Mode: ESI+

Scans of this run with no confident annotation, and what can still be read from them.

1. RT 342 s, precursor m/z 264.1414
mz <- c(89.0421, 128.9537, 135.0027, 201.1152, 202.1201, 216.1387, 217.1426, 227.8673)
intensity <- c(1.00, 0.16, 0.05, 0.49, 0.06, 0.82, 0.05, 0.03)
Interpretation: Tentative composition C15H22NOS+.
Fragment ions: 216.1387 C14H18NO+ (loss of CH4S); 201.1152 C13H15NO+•; 89.0421 C4H9S+ (loss of C11H13NO)

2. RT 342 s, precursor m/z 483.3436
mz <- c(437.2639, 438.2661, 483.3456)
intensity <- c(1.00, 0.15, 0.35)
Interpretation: Ion formula C29H48NaO4+; adduct and structure open. Another ion of the same compound would help confirm this. Some main peaks are unassigned, so the spectrum may be mixed.

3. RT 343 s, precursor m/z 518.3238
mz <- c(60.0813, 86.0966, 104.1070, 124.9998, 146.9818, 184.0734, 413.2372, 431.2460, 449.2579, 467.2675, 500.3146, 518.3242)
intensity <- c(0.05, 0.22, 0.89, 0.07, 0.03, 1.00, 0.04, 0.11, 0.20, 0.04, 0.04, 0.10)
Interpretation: Likely formula C26H48NO7P ([M+H]+, ion C26H49NO7P+). Likely class: Glycerophospholipids.
Fragment ions: 518.3242 C26H49NO7P+ precursor; 500.3146 C26H47NO6P+ (loss of H2O); 184.0734 C5H15NO4P+; 124.9998 C2H6O4P+; 104.1070 C5H14NO+; 86.0966 C5H12N+; 60.0813 C3H10N+

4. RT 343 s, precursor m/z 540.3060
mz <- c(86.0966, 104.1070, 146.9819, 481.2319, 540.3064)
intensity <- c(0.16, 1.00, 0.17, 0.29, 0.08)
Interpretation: Likely formula C26H48NO7P ([M+Na]+, ion C26H48NNaO7P+). Likely class: Glycerophospholipids.
Fragment ions: 540.3064 C26H48NNaO7P+ precursor; 481.2319 C23H39NaO7P+ (loss of C3H9N); 146.9819 C2H5NaO4P+; 104.1070 C5H14NO+; 86.0966 C5H12N+

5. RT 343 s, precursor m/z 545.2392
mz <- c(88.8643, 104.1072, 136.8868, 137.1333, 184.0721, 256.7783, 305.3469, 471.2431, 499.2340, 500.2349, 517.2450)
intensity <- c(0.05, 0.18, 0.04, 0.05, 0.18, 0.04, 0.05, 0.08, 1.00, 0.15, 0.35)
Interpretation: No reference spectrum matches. Formula candidates: C30H33N4O6+ (score 0.53, explains 59%). The first would be C30H32N4O6 as [M+H]+. If C30H33N4O6+: fragment formulas: 517.2450 C29H33N4O5+, 499.2340 C29H31N4O4+, 184.0721 C7H10N3O3+, 137.1333 C10H17+, 104.1072 C5H14NO+. Mass differences fit CO to 517.2450, CH2O2 to 499.2340.

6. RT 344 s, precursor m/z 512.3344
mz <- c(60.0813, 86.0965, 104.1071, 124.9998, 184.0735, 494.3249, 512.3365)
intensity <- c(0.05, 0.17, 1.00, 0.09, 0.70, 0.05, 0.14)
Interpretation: A weak lead: LPC 16:0;O, C24H50NO8P, [M+H]+.
Fragment ions: 512.3365 C24H51NO8P+ precursor; 494.3249 C24H49NO7P+ (loss of H2O); 184.0735 C5H15NO4P+; 124.9998 C2H6O4P+; 104.1071 C5H14NO+; 86.0965 C5H12N+; 60.0813 C3H10N+

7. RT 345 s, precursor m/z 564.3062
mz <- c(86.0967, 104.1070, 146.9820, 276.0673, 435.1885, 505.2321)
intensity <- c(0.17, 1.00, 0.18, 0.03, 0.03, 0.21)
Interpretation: A weak lead: LPC 20:5, C28H48NO7P, [M+Na]+.
Fragment ions: 505.2321 C25H39NaO7P+ (loss of C3H9N); 146.9820 C2H5NaO4P+; 104.1070 C5H14NO+; 86.0967 C5H12N+

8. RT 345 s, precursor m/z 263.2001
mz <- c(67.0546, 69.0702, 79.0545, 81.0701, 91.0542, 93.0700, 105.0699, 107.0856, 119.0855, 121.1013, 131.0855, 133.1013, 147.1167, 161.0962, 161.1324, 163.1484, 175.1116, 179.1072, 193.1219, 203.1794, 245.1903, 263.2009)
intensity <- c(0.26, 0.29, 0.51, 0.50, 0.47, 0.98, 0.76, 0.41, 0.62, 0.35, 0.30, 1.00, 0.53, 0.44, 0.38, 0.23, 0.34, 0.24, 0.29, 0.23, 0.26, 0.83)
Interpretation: A weak lead: FA 17:3;O, C17H28O3, [M+H-H2O]+.
Fragment ions: 263.2009 C17H27O2+ precursor; 245.1903 C17H25O+ (loss of H2O); 203.1794 C15H23+ (loss of C2H4O2); 193.1219 C12H17O2+ (loss of C5H10); 179.1072 C11H15O2+ (loss of C6H12); 175.1116 C12H15O+ (loss of C5H12O); 163.1484 C12H19+ (loss of C5H8O2); 161.1324 C12H17+ (loss of C5H10O2); 161.0962 C11H13O+ (loss of C6H14O); 147.1167 C11H15+ (loss of C6H12O2); 133.1013 C10H13+ (loss of C7H14O2); 131.0855 C10H11+ (loss of C7H16O2); 121.1013 C9H13+ (loss of C8H14O2); 119.0855 C9H11+ (loss of C8H16O2); 107.0856 C8H11+ (loss of C9H16O2); 105.0699 C8H9+ (loss of C9H18O2); 93.0700 C7H9+ (loss of C10H18O2); 91.0542 C7H7+ (loss of C10H20O2); 81.0701 C6H9+ (loss of C11H18O2); 79.0545 C6H7+ (loss of C11H20O2); 69.0702 C5H9+ (loss of C12H18O2); 67.0546 C5H7+ (loss of C12H20O2)

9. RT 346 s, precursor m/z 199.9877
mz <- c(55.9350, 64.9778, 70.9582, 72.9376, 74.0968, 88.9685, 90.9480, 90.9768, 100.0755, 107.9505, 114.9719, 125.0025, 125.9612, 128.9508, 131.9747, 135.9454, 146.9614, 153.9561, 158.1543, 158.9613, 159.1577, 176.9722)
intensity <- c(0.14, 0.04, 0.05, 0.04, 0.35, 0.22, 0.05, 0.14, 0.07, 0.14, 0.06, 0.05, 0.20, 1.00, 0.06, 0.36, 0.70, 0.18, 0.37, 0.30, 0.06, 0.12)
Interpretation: Reads as inorganic or metal-containing ion.

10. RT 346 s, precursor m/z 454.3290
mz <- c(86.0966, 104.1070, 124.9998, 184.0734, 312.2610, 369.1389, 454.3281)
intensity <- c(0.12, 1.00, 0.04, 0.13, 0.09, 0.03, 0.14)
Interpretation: Probably LPC O-14:0, C22H48NO6P, as [M+H]+.
Fragment ions: 454.3281 C22H49NO6P+ precursor; 184.0734 C5H15NO4P+; 104.1070 C5H14NO+; 86.0966 C5H12N+

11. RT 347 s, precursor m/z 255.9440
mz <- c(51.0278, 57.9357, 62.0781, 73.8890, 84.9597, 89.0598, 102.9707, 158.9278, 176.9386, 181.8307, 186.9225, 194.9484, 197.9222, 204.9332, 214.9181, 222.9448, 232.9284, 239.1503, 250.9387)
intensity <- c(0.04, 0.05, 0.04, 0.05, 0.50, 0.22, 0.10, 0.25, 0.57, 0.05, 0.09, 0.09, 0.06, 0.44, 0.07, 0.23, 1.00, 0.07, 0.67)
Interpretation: Reads as inorganic or metal-containing ion.

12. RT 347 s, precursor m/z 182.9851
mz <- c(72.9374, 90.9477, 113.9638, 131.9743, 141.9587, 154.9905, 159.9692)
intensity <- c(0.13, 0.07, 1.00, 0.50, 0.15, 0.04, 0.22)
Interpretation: Reads as inorganic or metal-containing ion.

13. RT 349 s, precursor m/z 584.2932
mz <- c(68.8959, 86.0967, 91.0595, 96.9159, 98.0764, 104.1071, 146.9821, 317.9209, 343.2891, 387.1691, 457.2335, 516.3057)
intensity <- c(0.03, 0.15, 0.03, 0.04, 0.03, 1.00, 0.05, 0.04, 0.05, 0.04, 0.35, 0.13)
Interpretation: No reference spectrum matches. No formula scored well. Fragments with one fitting formula: 104.1071 C5H14NO+, 86.0967 C5H12N+. Often a marker: 104.1071 (choline), 86.0967 (leucine or isoleucine immonium); isomers are possible.

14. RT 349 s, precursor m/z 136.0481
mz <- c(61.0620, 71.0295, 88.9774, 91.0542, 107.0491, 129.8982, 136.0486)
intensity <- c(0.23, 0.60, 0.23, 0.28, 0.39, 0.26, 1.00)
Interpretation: Ion formula C4H7N3NaO+; adduct and structure open. Another ion of the same compound would help confirm this.

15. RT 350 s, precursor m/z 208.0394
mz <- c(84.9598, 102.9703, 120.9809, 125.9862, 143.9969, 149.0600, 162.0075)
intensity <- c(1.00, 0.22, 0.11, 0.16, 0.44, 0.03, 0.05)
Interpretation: Likely calcium adduct ion: CaC7H10N3O2+.

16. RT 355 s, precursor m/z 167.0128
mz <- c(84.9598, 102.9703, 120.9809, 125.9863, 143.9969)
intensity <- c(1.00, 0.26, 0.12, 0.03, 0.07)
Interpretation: Reads as inorganic or metal-containing ion.

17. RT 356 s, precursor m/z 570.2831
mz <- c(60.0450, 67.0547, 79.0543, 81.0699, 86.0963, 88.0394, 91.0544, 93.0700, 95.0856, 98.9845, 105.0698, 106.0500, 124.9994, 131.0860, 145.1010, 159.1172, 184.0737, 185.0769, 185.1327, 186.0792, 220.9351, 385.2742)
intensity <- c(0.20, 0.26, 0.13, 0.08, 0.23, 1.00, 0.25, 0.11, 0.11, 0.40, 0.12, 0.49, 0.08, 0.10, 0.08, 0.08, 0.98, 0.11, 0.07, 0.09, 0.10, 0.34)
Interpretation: A weak lead: LPS 22:6, C28H44NO9P, [M+H]+.
Fragment ions: 385.2742 C25H37O3+ (loss of C3H8NO6P); 185.1327 C14H17+; 184.0737 C5H15NO4P+; 159.1172 C12H15+; 145.1010 C11H13+; 131.0860 C10H11+; 124.9994 C2H6O4P+; 106.0500 C3H8NO3+; 105.0698 C8H9+; 98.9845 H4O4P+; 95.0856 C7H11+; 93.0700 C7H9+; 91.0544 C7H7+; 88.0394 C3H6NO2+; 86.0963 C5H12N+; 81.0699 C6H9+; 79.0543 C6H7+; 67.0547 C5H7+; 60.0450 C2H6NO+

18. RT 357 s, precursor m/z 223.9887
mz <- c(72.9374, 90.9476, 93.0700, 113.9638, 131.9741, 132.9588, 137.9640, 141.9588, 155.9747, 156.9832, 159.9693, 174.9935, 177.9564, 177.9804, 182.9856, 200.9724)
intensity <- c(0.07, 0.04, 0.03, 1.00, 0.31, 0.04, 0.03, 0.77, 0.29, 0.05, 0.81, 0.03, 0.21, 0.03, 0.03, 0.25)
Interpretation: Reads as inorganic or metal-containing ion.

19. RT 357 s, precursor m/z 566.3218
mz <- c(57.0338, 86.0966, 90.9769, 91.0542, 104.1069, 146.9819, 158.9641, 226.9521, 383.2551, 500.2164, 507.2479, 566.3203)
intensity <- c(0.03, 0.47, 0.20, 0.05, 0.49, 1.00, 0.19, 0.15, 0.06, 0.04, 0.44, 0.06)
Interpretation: Likely formula C28H50NO7P ([M+Na]+, ion C28H50NNaO7P+). Likely class: Glycerophospholipids.
Fragment ions: 566.3203 C28H50NNaO7P+ precursor; 507.2479 C25H41NaO7P+ (loss of C3H9N); 146.9819 C2H5NaO4P+; 104.1069 C5H14NO+; 91.0542 C7H7+; 86.0966 C5H12N+

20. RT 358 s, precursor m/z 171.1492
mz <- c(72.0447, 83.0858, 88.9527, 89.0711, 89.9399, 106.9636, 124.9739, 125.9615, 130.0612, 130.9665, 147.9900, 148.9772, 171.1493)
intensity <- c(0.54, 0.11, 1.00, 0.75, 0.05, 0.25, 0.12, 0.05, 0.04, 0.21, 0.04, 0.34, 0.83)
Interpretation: Likely formula C9H18N2O ([M+H]+, ion C9H19N2O+).

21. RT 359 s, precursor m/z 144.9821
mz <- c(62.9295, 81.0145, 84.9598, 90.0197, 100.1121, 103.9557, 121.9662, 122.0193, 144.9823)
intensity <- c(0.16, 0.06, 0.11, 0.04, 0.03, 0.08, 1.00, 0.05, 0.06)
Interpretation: Reads as inorganic or metal-containing ion.

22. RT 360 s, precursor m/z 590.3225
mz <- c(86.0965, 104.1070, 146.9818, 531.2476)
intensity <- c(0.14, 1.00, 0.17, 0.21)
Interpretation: A weak lead: LPC 22:6, C30H50NO7P, [M+Na]+.
Fragment ions: 531.2476 C27H41NaO7P+ (loss of C3H9N); 146.9818 C2H5NaO4P+; 104.1070 C5H14NO+; 86.0965 C5H12N+
